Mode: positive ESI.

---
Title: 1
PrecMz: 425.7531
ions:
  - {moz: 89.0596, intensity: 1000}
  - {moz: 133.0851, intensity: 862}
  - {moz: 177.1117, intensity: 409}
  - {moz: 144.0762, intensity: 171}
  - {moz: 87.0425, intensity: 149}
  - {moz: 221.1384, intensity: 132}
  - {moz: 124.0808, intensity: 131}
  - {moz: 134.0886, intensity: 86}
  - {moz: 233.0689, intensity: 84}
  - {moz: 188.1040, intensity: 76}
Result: Fragments with one fitting formula: 144.0762 C5H10N3O2+, 133.0851 C6H13O3+, 89.0596 C4H9O2+. No formula scored well. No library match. Eluted at 3.7 min.

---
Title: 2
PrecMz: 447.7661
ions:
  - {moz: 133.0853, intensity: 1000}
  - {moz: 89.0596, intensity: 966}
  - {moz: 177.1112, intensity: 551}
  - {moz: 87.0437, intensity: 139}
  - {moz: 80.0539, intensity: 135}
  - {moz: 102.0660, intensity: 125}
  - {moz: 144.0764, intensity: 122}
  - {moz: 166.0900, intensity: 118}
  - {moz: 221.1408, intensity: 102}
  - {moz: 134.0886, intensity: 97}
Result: Fragments with one fitting formula: 144.0764 C5H10N3O2+, 133.0853 C6H13O3+, 102.0660 C3H8N3O+, 89.0596 C4H9O2+, 87.0437 C4H7O2+. No formula scored well. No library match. Eluted at 3.8 min.

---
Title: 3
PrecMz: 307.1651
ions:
  - {moz: 122.0592, intensity: 1000, ann: "C7H8NO+"}
  - {moz: 156.0762, intensity: 893}
  - {moz: 108.0440, intensity: 721, ann: "C6H6NO+"}
  - {moz: 150.0544, intensity: 596, ann: "C8H8NO2+"}
  - {moz: 138.0914, intensity: 534, ann: "C8H12NO+"}
  - {moz: 164.0709, intensity: 332, ann: "C9H10NO2+"}
  - {moz: 156.0103, intensity: 323}
  - {moz: 202.1228, intensity: 318, ann: "C13H16NO+"}
  - {moz: 230.1173, intensity: 315, ann: "C14H16NO2+ (loss of C2H7NO2)"}
  - {moz: 160.0746, intensity: 295, ann: "C10H10NO+"}
Result: Likely formula C16H22N2O4 ([M+H]+, ion C16H23N2O4+). This scan alone may not settle the call. Confidence 0.83. Eluted at 3.8 min.

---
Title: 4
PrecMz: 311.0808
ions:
  - {moz: 156.0764, intensity: 1000, ann: "C6H10N3O2+ (piece *Nc1cc(OC)nc(OC)n1)"}
  - {moz: 108.0439, intensity: 405, ann: "C6H6NO+"}
  - {moz: 156.0109, intensity: 373, ann: "C6H6NO2S+ (piece *S(=O)(=O)c1ccc(N)cc1)"}
  - {moz: 92.0491, intensity: 204, ann: "C6H6N+ (piece *c1ccc(N)cc1)"}
  - {moz: 311.0801, intensity: 174, ann: "C12H15N4O4S+ precursor"}
  - {moz: 218.0219, intensity: 108, ann: "C6H8N3O4S+ (piece *S(=O)(=O)Nc1cc(OC)nc(OC)n1)"}
  - {moz: 245.1034, intensity: 105, ann: "C12H13N4O2+ (loss of H2O2S)"}
  - {moz: 154.0604, intensity: 91, ann: "C6H8N3O2+ (piece *Nc1cc(OC)nc(OC)n1)"}
  - {moz: 173.0582, intensity: 83}
  - {moz: 157.0791, intensity: 71}
Result: [M+H]+ of C12H14N4O4S, probably Sulfadimethoxine, COc1cc(NS(=O)(=O)c2ccc(N)cc2)nc(OC)n1. Confidence 0.79. Eluted at 3.8 min.
Ranked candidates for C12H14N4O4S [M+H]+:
0.79 Sulfadimethoxine, COc1cc(NS(=O)(=O)c2ccc(N)cc2)nc(OC)n1
0.09 sulphamoprine, COc1cc(OC)nc(NS(=O)(=O)c2ccc(N)cc2)n1
0.05 Sulfadoxine, COc1ncnc(NS(=O)(=O)c2ccc(N)cc2)c1OC
0.07 other

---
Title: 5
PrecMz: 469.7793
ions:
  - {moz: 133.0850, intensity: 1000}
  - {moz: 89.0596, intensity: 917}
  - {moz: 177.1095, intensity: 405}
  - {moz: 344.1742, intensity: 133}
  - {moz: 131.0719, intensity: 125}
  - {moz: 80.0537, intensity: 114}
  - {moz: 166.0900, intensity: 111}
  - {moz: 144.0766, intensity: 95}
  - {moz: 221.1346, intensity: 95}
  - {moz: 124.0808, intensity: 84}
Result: Fragments with one fitting formula: 144.0766 C5H10N3O2+, 133.0850 C6H13O3+, 89.0596 C4H9O2+. No formula scored well. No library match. Eluted at 3.8 min.

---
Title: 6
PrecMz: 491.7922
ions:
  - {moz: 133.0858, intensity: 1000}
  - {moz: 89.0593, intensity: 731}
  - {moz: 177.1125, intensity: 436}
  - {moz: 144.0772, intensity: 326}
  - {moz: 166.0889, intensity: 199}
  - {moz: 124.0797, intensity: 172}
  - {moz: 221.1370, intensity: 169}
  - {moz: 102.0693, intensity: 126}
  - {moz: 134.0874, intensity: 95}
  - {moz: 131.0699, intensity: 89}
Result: Fragments with one fitting formula: 133.0858 C6H13O3+, 131.0699 C6H11O3+, 89.0593 C4H9O2+. No formula scored well. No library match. Eluted at 3.9 min.

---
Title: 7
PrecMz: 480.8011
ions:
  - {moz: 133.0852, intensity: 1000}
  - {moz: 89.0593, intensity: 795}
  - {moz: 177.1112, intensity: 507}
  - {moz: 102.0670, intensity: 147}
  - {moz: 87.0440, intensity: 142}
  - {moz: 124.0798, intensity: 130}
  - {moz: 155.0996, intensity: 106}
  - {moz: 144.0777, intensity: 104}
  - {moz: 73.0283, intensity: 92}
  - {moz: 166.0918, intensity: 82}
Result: Fragments with one fitting formula: 133.0852 C6H13O3+, 89.0593 C4H9O2+, 87.0440 C4H7O2+, 73.0283 C3H5O2+. No formula scored well. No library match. Eluted at 3.9 min.

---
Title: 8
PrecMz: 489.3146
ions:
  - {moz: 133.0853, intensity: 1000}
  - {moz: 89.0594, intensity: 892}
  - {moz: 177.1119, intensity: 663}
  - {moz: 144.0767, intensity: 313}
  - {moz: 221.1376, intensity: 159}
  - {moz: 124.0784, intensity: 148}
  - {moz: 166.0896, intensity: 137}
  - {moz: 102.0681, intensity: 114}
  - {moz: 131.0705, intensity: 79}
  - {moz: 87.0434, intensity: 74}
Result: Fragments with one fitting formula: 133.0853 C6H13O3+, 89.0594 C4H9O2+, 87.0434 C4H7O2+. No formula scored well. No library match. Eluted at 3.9 min.

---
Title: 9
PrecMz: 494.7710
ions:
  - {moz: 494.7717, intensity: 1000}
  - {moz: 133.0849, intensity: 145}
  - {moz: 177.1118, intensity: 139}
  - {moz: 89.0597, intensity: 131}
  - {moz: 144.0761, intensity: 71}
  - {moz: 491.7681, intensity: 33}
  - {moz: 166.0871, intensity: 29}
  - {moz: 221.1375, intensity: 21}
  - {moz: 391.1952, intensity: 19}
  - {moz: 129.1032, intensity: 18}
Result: Fragments with one fitting formula: 144.0761 C5H10N3O2+, 89.0597 C4H9O2+. No formula scored well. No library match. Eluted at 3.9 min.

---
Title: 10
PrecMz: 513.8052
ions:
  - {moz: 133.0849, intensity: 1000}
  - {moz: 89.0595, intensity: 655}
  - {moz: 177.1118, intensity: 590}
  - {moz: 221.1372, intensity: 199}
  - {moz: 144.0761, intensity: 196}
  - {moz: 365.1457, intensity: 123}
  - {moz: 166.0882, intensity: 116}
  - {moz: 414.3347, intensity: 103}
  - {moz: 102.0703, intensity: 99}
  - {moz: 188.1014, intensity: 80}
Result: Fragments with one fitting formula: 144.0761 C5H10N3O2+, 89.0595 C4H9O2+. No formula scored well. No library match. Eluted at 3.9 min.

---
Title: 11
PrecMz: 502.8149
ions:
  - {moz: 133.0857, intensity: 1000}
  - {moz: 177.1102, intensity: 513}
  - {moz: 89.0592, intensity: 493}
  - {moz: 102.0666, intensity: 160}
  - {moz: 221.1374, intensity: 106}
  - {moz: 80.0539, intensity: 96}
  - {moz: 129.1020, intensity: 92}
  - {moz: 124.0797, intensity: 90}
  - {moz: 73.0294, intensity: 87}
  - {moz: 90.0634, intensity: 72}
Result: Fragments with one fitting formula: 133.0857 C6H13O3+, 129.1020 C6H13N2O+, 89.0592 C4H9O2+. No formula scored well. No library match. Eluted at 3.9 min.

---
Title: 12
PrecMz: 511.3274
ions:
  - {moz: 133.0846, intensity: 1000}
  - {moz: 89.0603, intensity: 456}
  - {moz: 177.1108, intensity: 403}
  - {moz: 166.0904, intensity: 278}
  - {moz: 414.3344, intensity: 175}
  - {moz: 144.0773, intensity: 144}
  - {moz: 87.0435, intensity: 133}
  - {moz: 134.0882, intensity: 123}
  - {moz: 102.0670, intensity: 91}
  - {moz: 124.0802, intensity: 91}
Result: Fragments with one fitting formula: 87.0435 C4H7O2+. No formula scored well. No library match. Eluted at 3.9 min.

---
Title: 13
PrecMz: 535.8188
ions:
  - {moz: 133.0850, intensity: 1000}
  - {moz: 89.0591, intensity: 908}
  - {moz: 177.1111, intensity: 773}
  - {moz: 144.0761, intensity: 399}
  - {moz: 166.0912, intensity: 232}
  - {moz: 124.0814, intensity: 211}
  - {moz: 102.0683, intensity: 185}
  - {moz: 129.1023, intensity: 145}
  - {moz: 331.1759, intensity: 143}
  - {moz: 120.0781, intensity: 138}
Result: Fragments with one fitting formula: 144.0761 C5H10N3O2+, 133.0850 C6H13O3+, 129.1023 C6H13N2O+, 89.0591 C4H9O2+. No formula scored well. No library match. Eluted at 4.0 min.

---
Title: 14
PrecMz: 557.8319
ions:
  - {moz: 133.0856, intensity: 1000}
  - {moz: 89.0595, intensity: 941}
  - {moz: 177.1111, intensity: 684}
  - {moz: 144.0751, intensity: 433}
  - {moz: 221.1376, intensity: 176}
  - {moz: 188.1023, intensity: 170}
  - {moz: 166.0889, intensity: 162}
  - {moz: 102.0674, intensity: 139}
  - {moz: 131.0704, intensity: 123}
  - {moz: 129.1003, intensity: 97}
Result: Fragments with one fitting formula: 133.0856 C6H13O3+, 89.0595 C4H9O2+. No formula scored well. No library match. Eluted at 4.0 min.

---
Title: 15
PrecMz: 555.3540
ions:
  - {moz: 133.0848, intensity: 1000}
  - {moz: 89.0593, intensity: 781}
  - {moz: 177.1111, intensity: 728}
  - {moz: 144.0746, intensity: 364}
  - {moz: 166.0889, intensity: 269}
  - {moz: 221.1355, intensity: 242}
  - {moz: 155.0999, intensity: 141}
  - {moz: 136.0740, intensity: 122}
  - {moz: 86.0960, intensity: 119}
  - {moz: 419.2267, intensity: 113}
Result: Fragments with one fitting formula: 89.0593 C4H9O2+, 86.0960 C5H12N+. No formula scored well. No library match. Eluted at 4.0 min.

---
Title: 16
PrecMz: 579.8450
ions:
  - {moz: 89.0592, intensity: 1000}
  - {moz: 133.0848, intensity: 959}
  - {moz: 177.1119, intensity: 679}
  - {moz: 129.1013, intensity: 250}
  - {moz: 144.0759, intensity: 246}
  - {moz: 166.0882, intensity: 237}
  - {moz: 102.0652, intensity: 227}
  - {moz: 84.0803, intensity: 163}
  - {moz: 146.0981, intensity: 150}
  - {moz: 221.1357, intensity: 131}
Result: Fragments with one fitting formula: 144.0759 C5H10N3O2+, 89.0592 C4H9O2+, 84.0803 C5H10N+. No formula scored well. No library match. Eluted at 4.1 min.

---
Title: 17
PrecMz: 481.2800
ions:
  - {moz: 315.2307, intensity: 1000, ann: "C21H31O2+"}
  - {moz: 309.1849, intensity: 612}
  - {moz: 243.1377, intensity: 603, ann: "C16H19O2+"}
  - {moz: 173.1325, intensity: 571, ann: "C13H17+"}
  - {moz: 375.2530, intensity: 527}
  - {moz: 233.1524, intensity: 515, ann: "C15H21O2+"}
  - {moz: 245.1544, intensity: 465}
  - {moz: 369.2050, intensity: 452, ann: "C23H29O4+"}
  - {moz: 159.1167, intensity: 438, ann: "C12H15+"}
  - {moz: 145.1001, intensity: 434, ann: "C11H13+"}
Result: Ion formula probably C26H41O8+. Confidence 0.76. Eluted at 4.1 min.

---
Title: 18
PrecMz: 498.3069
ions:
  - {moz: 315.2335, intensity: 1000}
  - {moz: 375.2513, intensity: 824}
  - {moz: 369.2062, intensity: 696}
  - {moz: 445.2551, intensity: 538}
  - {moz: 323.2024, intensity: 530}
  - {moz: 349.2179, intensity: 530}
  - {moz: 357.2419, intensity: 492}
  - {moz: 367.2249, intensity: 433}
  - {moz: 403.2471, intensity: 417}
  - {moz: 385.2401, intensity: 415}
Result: Likely formula C26H40O8 ([M+NH4]+, ion C26H44NO8+). Eluted at 4.1 min.

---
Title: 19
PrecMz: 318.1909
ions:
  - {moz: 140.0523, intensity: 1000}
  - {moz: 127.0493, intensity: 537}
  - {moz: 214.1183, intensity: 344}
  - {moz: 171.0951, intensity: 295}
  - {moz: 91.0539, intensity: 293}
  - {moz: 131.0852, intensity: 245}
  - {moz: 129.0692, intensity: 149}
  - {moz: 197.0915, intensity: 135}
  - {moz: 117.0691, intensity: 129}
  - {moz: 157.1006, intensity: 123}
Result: Fragments with one fitting formula: 127.0493 C5H7N2O2+, 117.0691 C9H9+, 91.0539 C7H7+. No formula scored well. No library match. Eluted at 4.2 min.

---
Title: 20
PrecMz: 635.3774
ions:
  - {moz: 448.2590, intensity: 1000, ann: "C27H34N3O3+"}
  - {moz: 465.2864, intensity: 923, ann: "C24H41N4O3S+"}
  - {moz: 449.2639, intensity: 369}
  - {moz: 466.2892, intensity: 279}
  - {moz: 214.1199, intensity: 184, ann: "C12H14N4+•"}
  - {moz: 361.1914, intensity: 137, ann: "C18H27N5OS+•"}
  - {moz: 508.2155, intensity: 89}
  - {moz: 100.0753, intensity: 74, ann: "C5H10NO+ methylene-morpholinium"}
  - {moz: 447.2723, intensity: 74, ann: "C27H35N4O2+"}
  - {moz: 197.0927, intensity: 73}
Result: [M+H]+ of C35H50N6O3S, probably CC(C)c1nc(CN(C)C(=O)NC(CCN2CCOCC2)C(=O)NC(CCC(N)Cc2ccccc2)Cc2ccccc2)cs1. Likely class: Carboxylic acids and derivatives. Confidence 0.76. Eluted at 4.2 min.
Ranked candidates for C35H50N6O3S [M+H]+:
0.76 CC(C)c1nc(CN(C)C(=O)NC(CCN2CCOCC2)C(=O)NC(CCC(N)Cc2ccccc2)Cc2ccccc2)cs1
0.24 other

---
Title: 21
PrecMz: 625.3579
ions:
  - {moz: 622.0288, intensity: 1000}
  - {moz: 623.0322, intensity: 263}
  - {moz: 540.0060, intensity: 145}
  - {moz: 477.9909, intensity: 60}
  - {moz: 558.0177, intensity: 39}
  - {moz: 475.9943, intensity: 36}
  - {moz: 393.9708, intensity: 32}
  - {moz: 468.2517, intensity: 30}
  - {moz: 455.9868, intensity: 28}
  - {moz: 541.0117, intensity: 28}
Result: Ion formula probably C34H49N4O7+. This scan alone may not settle the call. Much of the strong signal is not assigned to this ion. Eluted at 4.2 min.

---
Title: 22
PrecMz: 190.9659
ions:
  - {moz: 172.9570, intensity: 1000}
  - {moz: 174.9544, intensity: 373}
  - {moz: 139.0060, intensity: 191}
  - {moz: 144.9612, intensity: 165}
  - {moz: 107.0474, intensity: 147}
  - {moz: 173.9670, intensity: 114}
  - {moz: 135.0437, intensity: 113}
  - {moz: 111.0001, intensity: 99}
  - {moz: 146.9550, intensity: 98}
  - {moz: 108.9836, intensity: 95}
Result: Ion formula probably C7H5Cl2O2+. This spectrum alone may not be enough to confirm it. Eluted at 4.3 min.

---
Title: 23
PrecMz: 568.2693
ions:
  - {moz: 156.0107, intensity: 1000, ann: "C6H6NO2S+"}
  - {moz: 245.1660, intensity: 187}
  - {moz: 392.2029, intensity: 186, ann: "C25H30NOS+"}
  - {moz: 202.1571, intensity: 162}
  - {moz: 241.1014, intensity: 142, ann: "C7H17N2O7+"}
  - {moz: 92.0476, intensity: 102}
  - {moz: 189.1022, intensity: 101, ann: "C11H13N2O+"}
  - {moz: 129.0679, intensity: 100}
  - {moz: 146.0945, intensity: 95}
  - {moz: 113.1077, intensity: 79, ann: "C6H13N2+"}
Result: Ion formula probably C27H42N3O8S+. Likely class: Benzene and substituted derivatives. Confidence 0.70. Eluted at 4.4 min.

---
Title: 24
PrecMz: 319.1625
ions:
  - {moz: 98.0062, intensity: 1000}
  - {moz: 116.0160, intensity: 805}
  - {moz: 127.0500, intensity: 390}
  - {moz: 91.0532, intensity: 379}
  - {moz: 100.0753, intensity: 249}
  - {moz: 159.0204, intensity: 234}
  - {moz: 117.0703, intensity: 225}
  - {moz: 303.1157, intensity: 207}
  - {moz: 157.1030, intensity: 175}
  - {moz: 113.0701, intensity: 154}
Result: Fragments with one fitting formula: 127.0500 C5H7N2O2+, 113.0701 C5H9N2O+, 100.0753 C5H10NO+. No formula scored well. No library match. Eluted at 4.4 min.

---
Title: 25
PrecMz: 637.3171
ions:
  - {moz: 606.2736, intensity: 1000, ann: "C32H40N5O5S+ (loss of CH5N)"}
  - {moz: 637.3164, intensity: 516, ann: "C33H45N6O5S+ precursor"}
  - {moz: 607.2739, intensity: 397}
  - {moz: 98.0057, intensity: 308, ann: "C4H4NS+ (piece *Cc1cncs1)"}
  - {moz: 550.2507, intensity: 281, ann: "C32H34N6OS+•"}
  - {moz: 493.2253, intensity: 273, ann: "C27H33N4O3S+"}
  - {moz: 545.2546, intensity: 259, ann: "C31H37N4O3S+ (loss of C2H8N2O2)"}
  - {moz: 228.1347, intensity: 243}
  - {moz: 448.2597, intensity: 207}
  - {moz: 446.2478, intensity: 180}
Result: [M+H]+ of C33H44N6O5S, probably CNC(=O)NC(CCN1CCOCC1)C(=O)NC(CCC(Cc1ccccc1)NC(=O)OCc1cncs1)Cc1ccccc1. Likely class: Carboxylic acids and derivatives. Confidence 0.78. Eluted at 4.4 min.
Ranked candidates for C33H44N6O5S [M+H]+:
0.78 CNC(=O)NC(CCN1CCOCC1)C(=O)NC(CCC(Cc1ccccc1)NC(=O)OCc1cncs1)Cc1ccccc1
0.22 other

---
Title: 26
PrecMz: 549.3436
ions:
  - {moz: 300.1828, intensity: 1000, ann: "C18H24N2O2+•"}
  - {moz: 299.1753, intensity: 447, ann: "C18H23N2O2+"}
  - {moz: 549.3435, intensity: 279, ann: "C32H45N4O4+ precursor"}
  - {moz: 425.2669, intensity: 200, ann: "C27H37O4+"}
  - {moz: 301.1873, intensity: 196}
  - {moz: 424.2586, intensity: 104, ann: "C25H34N3O3+"}
  - {moz: 426.2736, intensity: 51, ann: "C25H36N3O3+"}
  - {moz: 302.1900, intensity: 25}
Result: Likely formula C32H44N4O4 ([M+H]+, ion C32H45N4O4+). Likely class: Tetrapyrroles and derivatives. This scan alone may not settle the call. Confidence 0.89. Eluted at 4.5 min.

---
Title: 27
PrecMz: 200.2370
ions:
  - {moz: 200.2372, intensity: 1000, ann: "C13H30N+ precursor"}
  - {moz: 116.1426, intensity: 262, ann: "C7H18N+ (loss of C6H12)"}
  - {moz: 117.1460, intensity: 29}
Result: Ion formula C13H30N+; adduct and structure open. Confidence 1.00. Eluted at 4.6 min.

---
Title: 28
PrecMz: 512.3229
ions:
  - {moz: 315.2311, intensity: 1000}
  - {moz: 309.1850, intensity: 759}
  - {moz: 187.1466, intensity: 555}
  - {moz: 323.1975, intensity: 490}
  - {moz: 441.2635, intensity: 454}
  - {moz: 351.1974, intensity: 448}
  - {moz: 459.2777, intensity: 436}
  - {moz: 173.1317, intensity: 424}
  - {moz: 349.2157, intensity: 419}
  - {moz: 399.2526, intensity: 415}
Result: Fragments with one fitting formula: 173.1317 C13H17+. No formula scored well. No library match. Eluted at 4.6 min.

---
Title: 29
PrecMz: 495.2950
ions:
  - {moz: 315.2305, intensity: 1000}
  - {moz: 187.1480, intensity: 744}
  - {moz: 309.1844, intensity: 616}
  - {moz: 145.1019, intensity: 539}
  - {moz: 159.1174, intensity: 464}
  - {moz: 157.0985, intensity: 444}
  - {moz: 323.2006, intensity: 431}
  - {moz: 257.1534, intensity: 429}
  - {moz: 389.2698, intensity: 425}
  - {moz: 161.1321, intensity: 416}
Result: Precursor loses C6H12O6 to 315.2305. Fragments with one fitting formula: 161.1321 C12H17+. No formula scored well. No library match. Eluted at 4.6 min.

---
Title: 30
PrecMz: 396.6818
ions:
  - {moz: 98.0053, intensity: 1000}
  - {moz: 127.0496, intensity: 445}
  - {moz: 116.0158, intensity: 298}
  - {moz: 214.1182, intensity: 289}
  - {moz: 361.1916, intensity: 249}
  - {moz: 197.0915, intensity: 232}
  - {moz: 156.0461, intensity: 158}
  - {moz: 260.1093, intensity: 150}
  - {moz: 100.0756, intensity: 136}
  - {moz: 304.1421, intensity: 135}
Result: Fragments with one fitting formula: 127.0496 C5H7N2O2+, 100.0756 C5H10NO+. No formula scored well. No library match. Eluted at 4.7 min.

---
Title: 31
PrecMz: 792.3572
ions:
  - {moz: 606.2748, intensity: 1000}
  - {moz: 607.2779, intensity: 377}
  - {moz: 792.3568, intensity: 120, ann: "C40H54N7O6S2+ precursor"}
  - {moz: 608.2759, intensity: 117}
  - {moz: 545.2592, intensity: 115}
  - {moz: 562.2842, intensity: 95}
  - {moz: 98.0061, intensity: 92, ann: "C4H4NS+"}
  - {moz: 448.2611, intensity: 79}
  - {moz: 491.2653, intensity: 72}
  - {moz: 446.2448, intensity: 51}
Result: [M+H]+ of C40H53N7O6S2; best candidate, uncertain: CN(Cc1csc(C(C)(C)O)n1)C(=O)NC(CCN1CCOCC1)C(=O)NC(CCC(Cc1ccccc1)NC(=O)OCc1cncs1)Cc1ccccc1. Likely class: Carboxylic acids and derivatives. Confidence 0.60. Eluted at 4.7 min.
Ranked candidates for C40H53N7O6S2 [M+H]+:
0.60 CN(Cc1csc(C(C)(C)O)n1)C(=O)NC(CCN1CCOCC1)C(=O)NC(CCC(Cc1ccccc1)NC(=O)OCc1cncs1)Cc1ccccc1
0.04 CC(CO)c1nc(CN(C)C(=O)NC(CCN2CCOCC2)C(=O)NC(CCC(Cc2ccccc2)NC(=O)OCc2cncs2)Cc2ccccc2)cs1 (in silico)
0.36 other

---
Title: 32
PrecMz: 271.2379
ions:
  - {moz: 271.2372, intensity: 1000, ann: "C15H31N2O2+ precursor"}
  - {moz: 90.0543, intensity: 147, ann: "C3H8NO2+"}
  - {moz: 182.1910, intensity: 97}
  - {moz: 253.2251, intensity: 68}
  - {moz: 95.0851, intensity: 25, ann: "C7H11+"}
  - {moz: 109.0999, intensity: 24, ann: "C8H13+"}
  - {moz: 183.1923, intensity: 20}
  - {moz: 81.0698, intensity: 19, ann: "C6H9+"}
  - {moz: 83.0854, intensity: 18, ann: "C6H11+"}
  - {moz: 140.1431, intensity: 17, ann: "C9H18N+"}
Result: Ion formula probably C15H31N2O2+. This scan alone may not settle the call. Confidence 0.72. Eluted at 4.9 min.

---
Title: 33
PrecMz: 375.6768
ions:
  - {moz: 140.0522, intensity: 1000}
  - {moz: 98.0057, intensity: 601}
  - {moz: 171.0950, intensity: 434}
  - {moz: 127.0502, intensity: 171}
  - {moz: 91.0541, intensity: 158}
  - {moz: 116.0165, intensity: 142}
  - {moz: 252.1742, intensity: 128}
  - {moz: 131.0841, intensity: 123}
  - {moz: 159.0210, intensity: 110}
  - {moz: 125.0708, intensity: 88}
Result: Fragments with one fitting formula: 127.0502 C5H7N2O2+, 125.0708 C6H9N2O+, 91.0541 C7H7+. No formula scored well. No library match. Eluted at 5.1 min.

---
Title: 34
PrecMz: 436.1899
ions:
  - {moz: 156.0108, intensity: 1000, ann: "C6H6NO2S+ (piece *S(=O)(=O)c1ccc(N)cc1)"}
  - {moz: 108.0442, intensity: 157, ann: "C6H6NO+"}
  - {moz: 241.1008, intensity: 133, ann: "C19H13+"}
  - {moz: 120.0805, intensity: 89, ann: "C8H10N+"}
  - {moz: 157.0146, intensity: 86}
  - {moz: 392.2019, intensity: 81}
  - {moz: 202.1584, intensity: 63, ann: "C14H20N+"}
  - {moz: 237.1962, intensity: 45, ann: "C14H25N2O+"}
  - {moz: 129.0694, intensity: 43, ann: "C10H9+"}
  - {moz: 92.0509, intensity: 41}
Result: [M+H]+ of C21H29N3O5S, probably CC(C)CN(CC(O)C(Cc1ccccc1)NC(=O)O)S(=O)(=O)c1ccc(N)cc1. Likely class: Benzene and substituted derivatives. Confidence 0.74. Eluted at 5.1 min.
Ranked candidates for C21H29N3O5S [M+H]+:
0.74 CC(C)CN(CC(O)C(Cc1ccccc1)NC(=O)O)S(=O)(=O)c1ccc(N)cc1
0.26 other

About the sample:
Species: Homo sapiens
Instrument: maXis
Preparation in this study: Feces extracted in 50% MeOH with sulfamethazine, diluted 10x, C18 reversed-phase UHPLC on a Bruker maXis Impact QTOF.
Treatment: with buffer
Extract: 50% methanol
Method: C18 RP-UHPLC, Bruker maXis Impact
Clinical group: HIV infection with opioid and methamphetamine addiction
Material: feces
Data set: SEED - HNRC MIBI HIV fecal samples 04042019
Tags: CMI, SEED, HIV, fecal, Human
